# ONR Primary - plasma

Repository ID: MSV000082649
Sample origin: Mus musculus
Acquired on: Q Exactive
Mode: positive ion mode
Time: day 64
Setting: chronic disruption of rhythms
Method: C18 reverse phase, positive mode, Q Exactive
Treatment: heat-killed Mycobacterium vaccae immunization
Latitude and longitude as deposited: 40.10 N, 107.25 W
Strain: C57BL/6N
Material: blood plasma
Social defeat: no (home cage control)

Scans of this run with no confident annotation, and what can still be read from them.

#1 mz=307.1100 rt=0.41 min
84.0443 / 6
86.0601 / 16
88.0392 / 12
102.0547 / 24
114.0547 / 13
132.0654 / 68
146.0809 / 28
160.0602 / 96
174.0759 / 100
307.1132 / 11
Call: Low-mass fragments fit 146.0809 C6H12NO3+, 132.0654 C5H10NO3+, 114.0547 C5H8NO2+, 102.0547 C4H8NO2+, 88.0392 C3H6NO2+, 86.0601 C4H8NO+, 84.0443 C4H6NO+.

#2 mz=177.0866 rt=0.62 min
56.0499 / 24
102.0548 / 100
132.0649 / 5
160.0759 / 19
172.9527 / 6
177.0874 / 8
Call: Tentatively Ethylenediaminediacetic acid, O=C(O)CNCCNCC(=O)O (C6H12N2O4, [M+H]+). Likely class: Carboxylic acids and derivatives.
Annotated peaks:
56.0499: C3H6N+ (loss of C3H7NO4)
102.0548: C4H8NO2+ (loss of C2H5NO2)
132.0649: C5H10NO3+ (loss of CH3NO)
177.0874: C6H13N2O4+ (precursor)
Chance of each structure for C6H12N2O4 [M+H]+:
Ethylenediaminediacetic acid, O=C(O)CNCCNCC(=O)O: 70%
2-[2-aminoethyl(carboxymethyl)amino]acetic acid, NCCN(CC(=O)O)CC(=O)O: 11%
other: 19%

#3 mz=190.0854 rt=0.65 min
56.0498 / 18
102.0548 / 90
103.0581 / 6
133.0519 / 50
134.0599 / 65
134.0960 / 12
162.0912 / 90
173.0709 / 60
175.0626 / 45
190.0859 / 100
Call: Tentative formulas, best first: C11H12NO2+ (score 0.63, explains 80%). Top candidate: [M+H]+ of C11H11NO2. Under C11H12NO2+: main product ions: 162.0912 C10H12NO+, 134.0960 C9H12N+, 134.0599 C8H8NO+, 102.0548 C4H8NO2+, 56.0498 C3H6N+. Mass differences fit CO to 162.0912.

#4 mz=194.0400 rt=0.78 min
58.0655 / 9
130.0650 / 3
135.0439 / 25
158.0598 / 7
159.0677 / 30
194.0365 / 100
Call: Unknown.

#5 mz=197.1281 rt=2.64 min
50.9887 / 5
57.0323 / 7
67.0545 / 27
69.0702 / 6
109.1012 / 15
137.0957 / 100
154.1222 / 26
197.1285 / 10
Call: Likely formula C10H16N2O2 ([M+H]+, ion C10H17N2O2+).
Annotated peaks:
67.0545: C5H7+ (loss of C5H10N2O2)
69.0702: C5H9+ (loss of C5H8N2O2)
109.1012: C8H13+ (loss of C2H4N2O2)
137.0957: C9H13O+ (loss of CH4N2O)
154.1222: C9H16NO+ (loss of HNCO)
197.1285: C10H17N2O2+ (precursor)

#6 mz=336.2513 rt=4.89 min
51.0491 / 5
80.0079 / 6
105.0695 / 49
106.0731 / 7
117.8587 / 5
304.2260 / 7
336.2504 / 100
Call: Mass differences fit CH4O to 304.2260. Low-mass fragments fit 105.0695 C8H9+.

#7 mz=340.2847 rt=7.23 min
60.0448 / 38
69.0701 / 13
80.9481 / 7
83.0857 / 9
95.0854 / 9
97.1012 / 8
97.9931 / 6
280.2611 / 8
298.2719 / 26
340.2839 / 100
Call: The ion is C20H38NO3+. This scan alone may not settle the call.
Annotated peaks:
60.0448: C2H6NO+
69.0701: C5H9+
83.0857: C6H11+
95.0854: C7H11+
97.1012: C7H13+
340.2839: C20H38NO3+ (precursor)

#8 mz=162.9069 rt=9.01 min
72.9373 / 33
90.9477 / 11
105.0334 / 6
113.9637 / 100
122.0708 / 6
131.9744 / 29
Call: Likely inorganic or metal-containing ion.

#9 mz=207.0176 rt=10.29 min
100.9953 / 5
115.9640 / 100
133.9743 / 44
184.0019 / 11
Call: Likely inorganic or metal-containing ion.

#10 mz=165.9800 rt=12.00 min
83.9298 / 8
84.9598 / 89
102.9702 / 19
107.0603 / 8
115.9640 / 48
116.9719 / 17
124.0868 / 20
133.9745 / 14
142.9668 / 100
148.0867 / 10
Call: Likely inorganic or metal-containing ion.
